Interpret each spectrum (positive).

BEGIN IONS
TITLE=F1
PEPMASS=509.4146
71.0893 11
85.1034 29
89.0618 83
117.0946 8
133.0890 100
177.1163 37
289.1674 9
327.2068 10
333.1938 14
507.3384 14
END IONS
Low-mass fragments fit 89.0618 C4H9O2+. Often a marker: 89.0618 (polyethylene glycol unit); isomers are possible. RT = 7.3 min

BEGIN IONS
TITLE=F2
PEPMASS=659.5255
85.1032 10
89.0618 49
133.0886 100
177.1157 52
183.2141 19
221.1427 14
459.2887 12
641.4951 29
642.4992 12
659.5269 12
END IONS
Ion formula probably C39H72NaO6+. The call may need more than this one scan. Some main peaks are unassigned, so the spectrum may be mixed. RT = 7.4 min

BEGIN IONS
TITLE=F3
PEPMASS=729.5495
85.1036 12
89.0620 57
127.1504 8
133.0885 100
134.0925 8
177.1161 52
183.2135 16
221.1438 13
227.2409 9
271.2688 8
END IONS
No annotation. RT = 7.4 min

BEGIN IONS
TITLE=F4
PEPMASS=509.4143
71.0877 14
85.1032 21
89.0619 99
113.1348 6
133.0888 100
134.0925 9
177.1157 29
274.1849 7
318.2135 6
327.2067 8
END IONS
Low-mass fragments fit 85.1032 C6H13+. RT = 7.4 min

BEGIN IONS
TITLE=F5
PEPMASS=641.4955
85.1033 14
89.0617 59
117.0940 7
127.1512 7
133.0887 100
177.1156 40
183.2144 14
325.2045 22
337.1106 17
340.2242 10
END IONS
Low-mass fragments fit 89.0617 C4H9O2+. Often a marker: 89.0617 (polyethylene glycol unit); isomers are possible. RT = 7.4 min

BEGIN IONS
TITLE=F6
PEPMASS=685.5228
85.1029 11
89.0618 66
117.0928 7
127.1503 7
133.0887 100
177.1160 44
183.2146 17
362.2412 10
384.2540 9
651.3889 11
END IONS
Low-mass fragments fit 117.0928 C6H13O2+, 89.0618 C4H9O2+, 85.1029 C6H13+. Often a marker: 89.0618 (polyethylene glycol unit); isomers are possible. RT = 7.5 min

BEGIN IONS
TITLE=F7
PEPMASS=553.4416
85.1032 19 C6H13+
89.0619 84
113.1351 7
133.0886 100
177.1155 40
183.2145 9
296.1994 9 C20H26NO+
318.2129 9
340.2274 23
340.7281 7
END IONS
Ion formula probably C28H61N2O8+. Another ion of the same compound would help confirm this. Confidence 0.88. RT = 7.5 min

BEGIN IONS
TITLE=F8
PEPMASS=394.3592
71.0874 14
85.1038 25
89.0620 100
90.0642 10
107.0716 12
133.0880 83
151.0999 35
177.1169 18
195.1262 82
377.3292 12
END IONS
Low-mass fragments fit 71.0874 C5H11+. RT = 7.6 min

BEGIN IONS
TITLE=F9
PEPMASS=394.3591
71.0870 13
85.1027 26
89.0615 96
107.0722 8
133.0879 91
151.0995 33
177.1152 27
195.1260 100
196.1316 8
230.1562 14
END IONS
Low-mass fragments fit 89.0615 C4H9O2+, 85.1027 C6H13+, 71.0870 C5H11+. Often a marker: 89.0615 (polyethylene glycol unit); isomers are possible. RT = 7.6 min

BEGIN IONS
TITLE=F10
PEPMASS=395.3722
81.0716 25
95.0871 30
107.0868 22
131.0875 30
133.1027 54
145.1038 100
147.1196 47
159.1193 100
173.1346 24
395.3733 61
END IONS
Low-mass fragments fit 107.0868 C8H11+, 95.0871 C7H11+, 81.0716 C6H9+. RT = 7.8 min

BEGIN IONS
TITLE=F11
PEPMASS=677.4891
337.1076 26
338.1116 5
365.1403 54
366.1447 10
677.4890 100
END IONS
Ion formula probably C34H70NaO11+. Another ion of the same compound would help confirm this. RT = 7.8 min

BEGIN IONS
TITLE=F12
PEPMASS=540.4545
85.1014 13 C6H13+
89.0610 66
113.1352 8
117.0928 9 C6H13O2+
133.0876 100
134.0914 11
177.1135 44
197.2285 9 C14H29+
327.2048 28 C14H31O8+
523.4236 21 C28H59O8+ (NH3 lost)
END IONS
Ion formula probably C28H62NO8+. A better scan would help confirm this. Confidence 0.62. RT = 7.9 min.
Ranked candidates for C28H58O8 [M+NH4]+: CCCCCCCCCCCCCCOCCOCCOCCOCCOCCOCCOCCO 0.30; not listed 0.70

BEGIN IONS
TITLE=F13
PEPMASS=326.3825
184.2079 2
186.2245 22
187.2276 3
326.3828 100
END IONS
Ion formula C22H48N+; adduct and structure open. A better scan would help confirm this. RT = 7.9 min

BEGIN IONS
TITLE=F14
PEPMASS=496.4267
85.1030 10 C6H13+
89.0617 69
133.0878 96
147.1171 9 C11H15+
154.0885 16
177.1149 43
283.1788 46 C12H27O7+
479.3990 16 C26H55O7+ (NH3 lost)
480.4042 9
494.5705 100
END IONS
Ion formula probably C26H58NO7+. A better scan would help confirm this. Confidence 0.88. RT = 7.9 min

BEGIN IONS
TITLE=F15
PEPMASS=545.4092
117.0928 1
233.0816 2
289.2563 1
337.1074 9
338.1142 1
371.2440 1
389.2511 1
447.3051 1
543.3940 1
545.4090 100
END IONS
Ion formula probably C28H58NaO8+. Another ion of the same compound would help confirm this. RT = 8.0 min

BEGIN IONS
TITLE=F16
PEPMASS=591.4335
393.3584 2
411.3672 100 C29H47O+
412.3707 33
413.3731 5
429.3786 4 C29H49O2+
589.4359 41
591.4398 4
END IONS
Ion formula probably C35H59O7+. A better scan would help confirm this. Confidence 0.67. RT = 8.0 min.
Ranked candidates for C35H58O7 [M+H]+: CCC(CCC(C)C1CCC2C3C(=O)C=C4CC(OC5OC(CO)C(O)C(O)C5O)CCC4(C)C3CCC12C)C(C)C 0.18; not listed 0.82

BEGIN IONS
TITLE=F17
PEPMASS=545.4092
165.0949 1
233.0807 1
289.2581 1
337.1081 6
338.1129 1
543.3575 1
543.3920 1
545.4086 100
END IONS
Ion formula probably C28H58NaO8+. Another ion of the same compound would help confirm this. RT = 8.0 min

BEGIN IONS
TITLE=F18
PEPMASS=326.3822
184.2080 3 C12H26N+
186.2238 19 C12H28N+
215.0239 1
233.0728 1
326.3820 100 C22H48N+ precursor
END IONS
Tentatively Didecyl-dimethylammonium, CCCCCCCCCC[N+](C)(C)CCCCCCCCCC or a related isomer (C22H48N, [M]+). Confidence 0.60. RT = 8.0 min.
Ranked candidates for C22H48N [M]+: Didecyl-dimethylammonium, CCCCCCCCCC[N+](C)(C)CCCCCCCCCC 0.60; not listed 0.40

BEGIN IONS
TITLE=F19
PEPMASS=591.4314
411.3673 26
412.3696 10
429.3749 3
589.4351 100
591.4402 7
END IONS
Ion formula C35H59O7+; adduct and structure open. A better scan would help confirm this. Some main peaks are unassigned, so the spectrum may be mixed. RT = 8.1 min

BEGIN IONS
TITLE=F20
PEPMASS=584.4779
89.0606 29 C4H9O2+
133.0863 90 C6H13O3+
177.1153 34
267.1579 100 C15H23O4+
268.1635 33
337.1093 52
371.2276 28 C16H35O9+
432.7753 44
581.3989 64
582.4387 29
END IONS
Ion formula probably C30H66NO9+. A better scan would help confirm this. Confidence 0.69. RT = 8.1 min

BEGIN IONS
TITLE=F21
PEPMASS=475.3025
147.1181 4 C11H15+
251.0492 89
252.0537 11
307.1130 100 C16H20O4P+
308.1174 18
363.1761 87 C20H28O4P+
364.1789 20
419.2399 8 C24H36O4P+ (C4H8 lost)
472.3362 4
472.3694 3
END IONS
Ion C28H44O4P+, likely [M+H]+ of C28H43O4P; structure open. Likely class: Organic phosphoric acids and derivatives. Confidence 0.89. RT = 8.2 min.
Ranked candidates for C28H43O4P [M+H]+: bis(2,4-ditert-butylphenyl) hydrogen phosphate, CC(C)(C)c1ccc(OP(=O)(O)Oc2ccc(C(C)(C)C)cc2C(C)(C)C)c(C(C)(C)C)c1 0.30; bis(2,6-ditert-butylphenyl) hydrogen phosphate, CC(C)(C)c1cccc(C(C)(C)C)c1OP(=O)(O)Oc1c(C(C)(C)C)cccc1C(C)(C)C 0.07; CC(C)(C)CC(C)(C)c1ccc(OP(=O)(O)Oc2ccc(C(C)(C)CC(C)(C)C)cc2)cc1 0.04; bis(3,5-ditert-butylphenyl) hydrogen phosphate, CC(C)(C)c1cc(OP(=O)(O)Oc2cc(C(C)(C)C)cc(C(C)(C)C)c2)cc(C(C)(C)C)c1 0.03; not listed 0.56

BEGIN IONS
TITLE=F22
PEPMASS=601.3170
179.0698 13
259.0367 15
315.0999 37
316.1031 6
471.1786 10 C20H33NaO9P+
499.2483 11
501.2637 5
527.2421 14 C24H41NaO9P+ (C4H10O lost)
545.2541 17 C24H43NaO10P+ (C4H8 lost)
601.3168 100 C28H51NaO10P+ precursor
END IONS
Ion C28H51NaO10P+, likely [M+Na]+ of C28H51O10P; structure open. A better scan would help confirm this. Confidence 0.77. RT = 8.2 min

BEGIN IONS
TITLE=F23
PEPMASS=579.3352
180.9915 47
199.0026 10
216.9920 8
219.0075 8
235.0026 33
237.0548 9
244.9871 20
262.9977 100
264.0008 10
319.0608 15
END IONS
Ion formula probably C28H52O10P+. A better scan would help confirm this. RT = 8.2 min

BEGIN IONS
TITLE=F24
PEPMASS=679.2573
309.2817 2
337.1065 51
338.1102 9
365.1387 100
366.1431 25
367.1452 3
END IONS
Formula candidates: C33H43O15+ (90% of fragment height). RT = 8.5 min

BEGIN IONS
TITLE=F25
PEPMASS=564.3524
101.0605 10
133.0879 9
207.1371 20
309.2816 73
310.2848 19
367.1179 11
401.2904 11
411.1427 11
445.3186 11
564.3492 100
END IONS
No confident match or formula. RT = 8.5 min

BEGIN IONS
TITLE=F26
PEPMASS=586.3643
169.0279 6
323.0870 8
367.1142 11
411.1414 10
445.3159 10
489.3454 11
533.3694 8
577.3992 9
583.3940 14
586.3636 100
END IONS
Not annotated. RT = 8.6 min

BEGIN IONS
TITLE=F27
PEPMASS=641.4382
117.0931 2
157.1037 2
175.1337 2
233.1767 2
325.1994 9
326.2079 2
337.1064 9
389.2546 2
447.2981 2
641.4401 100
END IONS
Low-mass fragments fit 117.0931 C6H13O2+. RT = 8.6 min

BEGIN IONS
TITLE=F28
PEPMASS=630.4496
117.0924 100 C6H13O2+
157.1234 28 C9H17O2+
175.1341 56 C9H19O3+
233.1759 38 C12H25O4+
389.2546 70
447.2934 46
505.3387 46
563.3805 40
621.4264 47
627.4493 33
END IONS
Ion formula probably C32H65NNaO9+. Another ion of the same compound would help confirm this. Confidence 0.54. RT = 8.6 min

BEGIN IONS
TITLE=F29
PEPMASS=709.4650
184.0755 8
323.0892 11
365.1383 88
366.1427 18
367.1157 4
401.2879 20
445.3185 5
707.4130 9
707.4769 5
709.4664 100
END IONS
Ion formula probably C37H71KN2O6P+. Another ion of the same compound would help confirm this. RT = 8.7 min

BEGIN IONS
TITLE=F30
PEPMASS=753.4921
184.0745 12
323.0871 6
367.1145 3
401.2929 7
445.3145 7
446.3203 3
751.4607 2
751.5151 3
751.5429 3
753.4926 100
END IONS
Formula candidates: C45H69O9+ (78% of fragment height). RT = 8.7 min

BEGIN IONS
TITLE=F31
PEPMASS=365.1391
145.1010 3 C11H13+
243.1019 10
365.1398 100 C20H22NaO5+ precursor
END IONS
Ion formula probably C20H22NaO5+. A better scan would help confirm this. Confidence 0.72. RT = 8.8 min

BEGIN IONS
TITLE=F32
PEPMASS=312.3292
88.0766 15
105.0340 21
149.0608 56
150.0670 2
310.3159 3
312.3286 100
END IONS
Ion formula C20H42NO+; adduct and structure open. A better scan would help confirm this. RT = 8.9 min

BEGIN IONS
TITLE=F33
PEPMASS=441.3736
135.1184 5 C10H15+
149.0959 5 C10H13O+
189.1649 3 C14H21+
233.1900 3 C16H25O+
235.1712 5 C15H23O2+
287.2363 8 C20H31O+
423.3643 3 C30H47O+ (H2O lost)
438.5063 12
439.5078 7
441.3740 100 C30H49O2+ precursor
END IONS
Ion C30H49O2+, likely [M+H]+ of C30H48O2; structure open. A better scan would help confirm this. Confidence 0.71. RT = 8.9 min.
Ranked candidates for C30H48O2 [M+H]+: 11-oxo-alpha-amyrin, CC1CCC2(C)CCC3(C)C(=CC(=O)C4C5(C)CCC(O)C(C)(C)C5CCC43C)C2C1C 0.12; 11-oxo-beta-amyrin, CC1(C)CCC2(C)CCC3(C)C(=CC(=O)C4C5(C)CCC(O)C(C)(C)C5CCC43C)C2C1 0.10; not listed 0.78

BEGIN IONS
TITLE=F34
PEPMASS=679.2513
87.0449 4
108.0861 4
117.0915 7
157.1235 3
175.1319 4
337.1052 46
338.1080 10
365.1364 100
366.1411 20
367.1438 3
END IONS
Formula candidates: C40H39O10+ (88% of fragment height). RT = 9.0 min

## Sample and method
Sample origin: Homo sapiens
MS platform: maXis
Study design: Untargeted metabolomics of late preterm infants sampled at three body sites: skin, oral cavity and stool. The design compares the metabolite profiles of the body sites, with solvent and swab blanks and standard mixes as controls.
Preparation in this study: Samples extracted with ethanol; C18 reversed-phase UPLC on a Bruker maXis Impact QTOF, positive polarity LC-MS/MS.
Clinical group: healthy late preterm infant
Method: C18 RP-UPLC maXis Impact positive mode
Material: oral cavity swab
